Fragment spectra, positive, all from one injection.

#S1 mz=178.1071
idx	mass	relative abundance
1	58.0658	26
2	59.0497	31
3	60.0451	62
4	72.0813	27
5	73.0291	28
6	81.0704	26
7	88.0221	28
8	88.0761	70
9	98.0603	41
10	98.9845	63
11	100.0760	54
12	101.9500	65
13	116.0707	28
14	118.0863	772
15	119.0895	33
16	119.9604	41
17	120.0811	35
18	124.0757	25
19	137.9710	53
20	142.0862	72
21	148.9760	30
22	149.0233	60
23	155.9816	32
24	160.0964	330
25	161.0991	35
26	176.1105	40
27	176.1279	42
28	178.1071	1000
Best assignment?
Low-mass fragments fit 118.0863 C5H12NO2+, 100.0760 C5H10NO+, 88.0761 C4H10NO+, 60.0451 C2H6NO+. Formula: undetermined. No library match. Eluted at 172 s.

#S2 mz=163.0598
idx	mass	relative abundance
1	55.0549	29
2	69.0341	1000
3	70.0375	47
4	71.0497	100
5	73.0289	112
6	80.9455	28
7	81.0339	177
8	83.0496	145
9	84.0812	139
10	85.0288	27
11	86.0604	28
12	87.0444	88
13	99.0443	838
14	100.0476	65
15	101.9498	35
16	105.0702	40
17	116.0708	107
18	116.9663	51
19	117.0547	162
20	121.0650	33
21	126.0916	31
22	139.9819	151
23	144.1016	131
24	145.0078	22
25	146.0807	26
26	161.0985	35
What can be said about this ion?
Low-mass fragments fit 117.0547 C5H9O3+, 99.0443 C5H7O2+, 87.0444 C4H7O2+, 84.0812 C5H10N+, 83.0496 C5H7O+, 73.0289 C3H5O2+, 71.0497 C4H7O+, 69.0341 C4H5O+. Formula: undetermined. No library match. Eluted at 173 s.

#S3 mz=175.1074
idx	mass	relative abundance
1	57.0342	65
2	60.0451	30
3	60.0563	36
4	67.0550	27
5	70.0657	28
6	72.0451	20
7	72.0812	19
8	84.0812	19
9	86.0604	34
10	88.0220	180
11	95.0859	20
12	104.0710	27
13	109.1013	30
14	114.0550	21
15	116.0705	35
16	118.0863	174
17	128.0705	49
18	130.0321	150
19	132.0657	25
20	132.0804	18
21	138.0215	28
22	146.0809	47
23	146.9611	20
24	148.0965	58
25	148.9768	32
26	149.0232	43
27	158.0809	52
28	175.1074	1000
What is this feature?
Low-mass fragments fit 132.0657 C5H10NO3+, 128.0705 C6H10NO2+, 118.0863 C5H12NO2+, 116.0705 C5H10NO2+, 114.0550 C5H8NO2+, 109.1013 C8H13+, 104.0710 C4H10NO2+, 86.0604 C4H8NO+, 84.0812 C5H10N+, 72.0812 C4H10N+, 72.0451 C3H6NO+, 70.0657 C4H8N+, 60.0451 C2H6NO+. Often a marker: 70.0657 (proline immonium); isomers are possible. Formula: undetermined. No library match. Eluted at 173 s.

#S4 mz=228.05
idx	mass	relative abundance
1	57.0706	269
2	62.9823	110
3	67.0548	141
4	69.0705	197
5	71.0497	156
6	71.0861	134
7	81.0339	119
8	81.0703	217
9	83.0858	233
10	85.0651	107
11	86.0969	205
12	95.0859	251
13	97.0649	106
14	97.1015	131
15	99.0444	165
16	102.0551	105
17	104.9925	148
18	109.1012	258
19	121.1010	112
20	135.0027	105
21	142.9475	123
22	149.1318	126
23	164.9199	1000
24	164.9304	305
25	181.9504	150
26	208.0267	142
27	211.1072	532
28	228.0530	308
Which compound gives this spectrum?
Low-mass fragments fit 102.0551 C4H8NO2+, 99.0444 C5H7O2+, 97.0649 C6H9O+, 85.0651 C5H9O+, 81.0339 C5H5O+, 71.0497 C4H7O+, 69.0705 C5H9+, 67.0548 C5H7+. Formula: undetermined. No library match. Eluted at 174 s.

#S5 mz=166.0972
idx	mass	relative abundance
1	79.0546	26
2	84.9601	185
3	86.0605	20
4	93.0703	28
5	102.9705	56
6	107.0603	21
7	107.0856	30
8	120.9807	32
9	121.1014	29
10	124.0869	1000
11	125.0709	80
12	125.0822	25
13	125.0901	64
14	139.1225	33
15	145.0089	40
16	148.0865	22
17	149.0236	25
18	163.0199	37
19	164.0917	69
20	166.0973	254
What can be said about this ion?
Low-mass fragments fit 125.0709 C6H9N2O+, 124.0869 C6H10N3+. Formula: undetermined. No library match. Eluted at 174 s.

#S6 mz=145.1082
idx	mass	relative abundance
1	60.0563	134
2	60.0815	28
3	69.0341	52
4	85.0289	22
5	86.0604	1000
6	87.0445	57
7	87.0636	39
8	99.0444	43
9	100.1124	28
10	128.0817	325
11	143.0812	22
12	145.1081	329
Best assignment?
Low-mass fragments fit 128.0817 C5H10N3O+, 86.0604 C4H8NO+. Formula: undetermined. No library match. Eluted at 174 s.

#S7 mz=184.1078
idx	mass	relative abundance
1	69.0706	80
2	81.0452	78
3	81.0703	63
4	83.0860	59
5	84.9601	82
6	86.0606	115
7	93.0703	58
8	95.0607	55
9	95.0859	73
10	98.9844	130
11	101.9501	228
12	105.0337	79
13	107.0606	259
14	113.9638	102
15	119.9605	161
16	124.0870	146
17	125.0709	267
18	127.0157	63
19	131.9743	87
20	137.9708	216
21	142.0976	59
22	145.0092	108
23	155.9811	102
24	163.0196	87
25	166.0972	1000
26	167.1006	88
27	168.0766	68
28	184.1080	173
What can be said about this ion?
Low-mass fragments fit 142.0976 C6H12N3O+, 125.0709 C6H9N2O+, 124.0870 C6H10N3+, 107.0606 C6H7N2+, 95.0607 C5H7N2+, 86.0606 C4H8NO+, 83.0860 C6H11+, 81.0703 C6H9+, 81.0452 C4H5N2+, 69.0706 C5H9+. Formula: undetermined. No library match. Eluted at 174 s.

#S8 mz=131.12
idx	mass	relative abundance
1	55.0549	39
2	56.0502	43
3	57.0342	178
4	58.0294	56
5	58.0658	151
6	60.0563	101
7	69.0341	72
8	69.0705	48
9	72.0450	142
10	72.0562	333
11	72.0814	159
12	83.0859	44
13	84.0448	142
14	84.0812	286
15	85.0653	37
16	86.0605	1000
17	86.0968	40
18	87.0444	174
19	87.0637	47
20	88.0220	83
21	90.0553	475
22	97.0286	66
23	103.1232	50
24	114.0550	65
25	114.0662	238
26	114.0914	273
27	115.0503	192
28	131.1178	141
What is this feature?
Low-mass fragments fit 86.0605 C4H8NO+, 84.0812 C5H10N+, 72.0814 C4H10N+, 72.0450 C3H6NO+, 58.0658 C3H8N+, 58.0294 C2H4NO+. Often a marker: 84.0812 (lysine or pipecolate immonium); isomers are possible. Formula: undetermined. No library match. Eluted at 174 s.

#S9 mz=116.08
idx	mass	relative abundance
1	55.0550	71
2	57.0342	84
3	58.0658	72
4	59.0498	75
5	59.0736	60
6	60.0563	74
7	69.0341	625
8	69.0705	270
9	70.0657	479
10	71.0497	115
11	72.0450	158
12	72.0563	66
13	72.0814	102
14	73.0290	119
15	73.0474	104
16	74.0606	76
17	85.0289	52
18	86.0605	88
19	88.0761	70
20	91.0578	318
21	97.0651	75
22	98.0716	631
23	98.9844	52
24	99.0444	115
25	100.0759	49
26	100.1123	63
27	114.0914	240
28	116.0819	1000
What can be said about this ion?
Low-mass fragments fit 72.0563 C2H6N3+. Formula: undetermined. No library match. Eluted at 174 s.

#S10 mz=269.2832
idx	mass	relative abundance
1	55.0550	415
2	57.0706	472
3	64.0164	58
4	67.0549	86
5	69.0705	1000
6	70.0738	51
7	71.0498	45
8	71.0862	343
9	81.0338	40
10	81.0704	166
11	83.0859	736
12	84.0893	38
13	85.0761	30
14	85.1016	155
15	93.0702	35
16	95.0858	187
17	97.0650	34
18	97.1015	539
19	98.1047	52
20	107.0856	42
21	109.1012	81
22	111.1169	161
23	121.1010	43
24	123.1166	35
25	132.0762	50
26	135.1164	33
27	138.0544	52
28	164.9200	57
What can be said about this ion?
Low-mass fragments fit 111.1169 C8H15+, 97.1015 C7H13+, 85.1016 C6H13+, 83.0859 C6H11+, 71.0862 C5H11+, 69.0705 C5H9+, 67.0549 C5H7+. Formula: undetermined. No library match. Eluted at 175 s.

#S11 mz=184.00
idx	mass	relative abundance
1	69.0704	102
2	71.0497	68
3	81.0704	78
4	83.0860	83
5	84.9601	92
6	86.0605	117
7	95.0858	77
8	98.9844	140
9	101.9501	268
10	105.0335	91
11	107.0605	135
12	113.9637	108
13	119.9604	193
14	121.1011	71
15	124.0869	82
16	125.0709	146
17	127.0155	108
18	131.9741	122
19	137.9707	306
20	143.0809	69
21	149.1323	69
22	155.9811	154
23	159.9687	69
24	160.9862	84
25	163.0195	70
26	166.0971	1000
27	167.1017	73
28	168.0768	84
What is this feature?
Formula: undetermined. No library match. Eluted at 175 s.

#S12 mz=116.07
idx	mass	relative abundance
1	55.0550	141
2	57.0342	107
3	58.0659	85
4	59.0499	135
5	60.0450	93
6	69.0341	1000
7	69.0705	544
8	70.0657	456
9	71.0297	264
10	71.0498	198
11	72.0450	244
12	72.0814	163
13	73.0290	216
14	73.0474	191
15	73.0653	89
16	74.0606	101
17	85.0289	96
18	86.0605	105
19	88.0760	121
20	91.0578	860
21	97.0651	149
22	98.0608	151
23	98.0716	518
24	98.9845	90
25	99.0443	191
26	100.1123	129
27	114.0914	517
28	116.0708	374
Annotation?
Low-mass fragments fit 99.0443 C5H7O2+, 98.0608 C5H8NO+, 88.0760 C4H10NO+, 86.0605 C4H8NO+, 85.0289 C4H5O2+, 74.0606 C3H8NO+, 73.0653 C4H9O+, 73.0290 C3H5O2+, 72.0814 C4H10N+, 72.0450 C3H6NO+, 71.0498 C4H7O+, 70.0657 C4H8N+, 69.0705 C5H9+, 69.0341 C4H5O+, 60.0450 C2H6NO+. Often a marker: 70.0657 (proline immonium); isomers are possible. Formula: undetermined. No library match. Eluted at 176 s.

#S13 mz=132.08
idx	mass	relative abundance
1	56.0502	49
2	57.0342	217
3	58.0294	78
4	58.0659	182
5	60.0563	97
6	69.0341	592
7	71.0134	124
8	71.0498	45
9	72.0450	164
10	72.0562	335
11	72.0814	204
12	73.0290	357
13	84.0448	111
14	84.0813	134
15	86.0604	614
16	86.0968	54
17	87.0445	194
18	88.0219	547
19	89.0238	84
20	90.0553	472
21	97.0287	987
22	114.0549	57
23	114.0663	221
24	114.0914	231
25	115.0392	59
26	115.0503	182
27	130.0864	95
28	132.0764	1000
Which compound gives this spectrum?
Low-mass fragments fit 87.0445 C4H7O2+, 84.0813 C5H10N+, 73.0290 C3H5O2+. Formula: undetermined. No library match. Eluted at 176 s.

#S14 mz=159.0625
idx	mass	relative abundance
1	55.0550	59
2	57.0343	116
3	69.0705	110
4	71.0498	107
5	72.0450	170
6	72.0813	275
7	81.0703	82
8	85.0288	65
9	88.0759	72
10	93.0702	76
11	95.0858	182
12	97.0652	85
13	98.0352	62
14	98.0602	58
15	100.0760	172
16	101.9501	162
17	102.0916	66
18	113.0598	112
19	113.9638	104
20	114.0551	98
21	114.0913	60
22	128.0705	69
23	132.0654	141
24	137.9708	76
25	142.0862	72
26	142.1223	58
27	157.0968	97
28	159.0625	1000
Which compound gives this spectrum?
Low-mass fragments fit 114.0551 C5H8NO2+, 98.0352 C3H4N3O+, 85.0288 C4H5O2+. Formula: undetermined. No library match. Eluted at 176 s.

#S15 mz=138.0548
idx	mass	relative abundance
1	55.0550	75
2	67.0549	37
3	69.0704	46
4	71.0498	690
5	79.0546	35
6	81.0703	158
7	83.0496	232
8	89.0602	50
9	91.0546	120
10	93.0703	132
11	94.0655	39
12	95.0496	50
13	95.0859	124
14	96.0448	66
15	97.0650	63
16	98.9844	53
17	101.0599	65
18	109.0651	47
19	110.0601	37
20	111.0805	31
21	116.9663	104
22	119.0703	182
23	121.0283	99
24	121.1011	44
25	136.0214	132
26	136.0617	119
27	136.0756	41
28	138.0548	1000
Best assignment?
Low-mass fragments fit 121.0283 C7H5O2+, 110.0601 C6H8NO+, 96.0448 C5H6NO+, 95.0496 C6H7O+, 94.0655 C6H8N+, 91.0546 C7H7+, 89.0602 C4H9O2+, 83.0496 C5H7O+, 79.0546 C6H7+, 71.0498 C4H7O+, 69.0704 C5H9+, 67.0549 C5H7+. Often a marker: 91.0546 (benzyl or tropylium); isomers are possible. Formula: undetermined. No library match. Eluted at 176 s.

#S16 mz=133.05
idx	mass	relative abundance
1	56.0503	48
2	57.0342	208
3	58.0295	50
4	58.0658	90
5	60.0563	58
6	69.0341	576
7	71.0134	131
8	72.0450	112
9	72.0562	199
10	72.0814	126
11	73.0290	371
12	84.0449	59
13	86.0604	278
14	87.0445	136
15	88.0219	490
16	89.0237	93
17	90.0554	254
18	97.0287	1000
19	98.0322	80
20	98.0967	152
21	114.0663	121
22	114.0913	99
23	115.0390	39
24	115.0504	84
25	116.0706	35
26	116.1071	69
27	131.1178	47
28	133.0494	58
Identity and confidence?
Low-mass fragments fit 87.0445 C4H7O2+, 84.0449 C4H6NO+, 73.0290 C3H5O2+, 72.0562 C2H6N3+, 72.0450 C3H6NO+, 71.0134 C3H3O2+, 69.0341 C4H5O+. Formula: undetermined. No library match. Eluted at 176 s.

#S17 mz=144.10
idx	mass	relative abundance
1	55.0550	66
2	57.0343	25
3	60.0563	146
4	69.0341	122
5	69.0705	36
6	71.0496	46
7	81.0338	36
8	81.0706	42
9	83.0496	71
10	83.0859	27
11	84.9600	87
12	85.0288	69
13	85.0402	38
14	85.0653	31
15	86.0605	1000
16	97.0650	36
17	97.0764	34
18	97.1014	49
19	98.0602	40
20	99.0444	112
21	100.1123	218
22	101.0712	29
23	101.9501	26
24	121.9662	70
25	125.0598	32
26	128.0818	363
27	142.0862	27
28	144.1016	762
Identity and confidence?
Low-mass fragments fit 128.0818 C5H10N3O+, 86.0605 C4H8NO+. Formula: undetermined. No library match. Eluted at 176 s.

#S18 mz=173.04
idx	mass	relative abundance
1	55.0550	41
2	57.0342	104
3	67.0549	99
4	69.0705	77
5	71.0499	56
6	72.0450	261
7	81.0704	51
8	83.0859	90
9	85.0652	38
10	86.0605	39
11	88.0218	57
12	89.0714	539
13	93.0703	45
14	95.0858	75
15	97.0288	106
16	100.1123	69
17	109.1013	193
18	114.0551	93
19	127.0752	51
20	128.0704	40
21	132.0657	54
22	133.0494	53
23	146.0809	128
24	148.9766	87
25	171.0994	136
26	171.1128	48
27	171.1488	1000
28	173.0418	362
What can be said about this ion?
Low-mass fragments fit 114.0551 C5H8NO2+, 97.0288 C5H5O2+, 81.0704 C6H9+, 72.0450 C3H6NO+, 69.0705 C5H9+, 67.0549 C5H7+, 57.0342 C3H5O+. Formula: undetermined. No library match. Eluted at 177 s.

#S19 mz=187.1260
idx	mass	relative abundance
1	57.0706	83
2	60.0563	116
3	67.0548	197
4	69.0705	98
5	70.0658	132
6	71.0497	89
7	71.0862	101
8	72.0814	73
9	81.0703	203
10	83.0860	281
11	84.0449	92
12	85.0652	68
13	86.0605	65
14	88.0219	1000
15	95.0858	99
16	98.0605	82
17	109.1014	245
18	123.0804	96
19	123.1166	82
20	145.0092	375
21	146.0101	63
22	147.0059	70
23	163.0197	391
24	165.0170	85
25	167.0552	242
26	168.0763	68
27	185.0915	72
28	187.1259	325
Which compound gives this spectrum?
Low-mass fragments fit 123.1166 C9H15+, 109.1014 C8H13+, 95.0858 C7H11+, 83.0860 C6H11+, 81.0703 C6H9+, 72.0814 C4H10N+, 71.0862 C5H11+, 70.0658 C4H8N+, 69.0705 C5H9+, 67.0548 C5H7+. Formula: undetermined. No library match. Eluted at 177 s.

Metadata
Organism or sample type: Nostoc punctiforme
Instrument: Q Exactive
Study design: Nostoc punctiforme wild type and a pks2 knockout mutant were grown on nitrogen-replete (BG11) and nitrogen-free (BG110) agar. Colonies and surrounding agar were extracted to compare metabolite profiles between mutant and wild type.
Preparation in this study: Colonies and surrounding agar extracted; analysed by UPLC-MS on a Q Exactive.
This injection: medium: BG11 agar (with nitrogen); strain: ATCC 29133 (PCC 73102); extract: colony and surrounding agar; genotype: pks2 knockout
Study: Nostoc punctiforme ATCC 29133
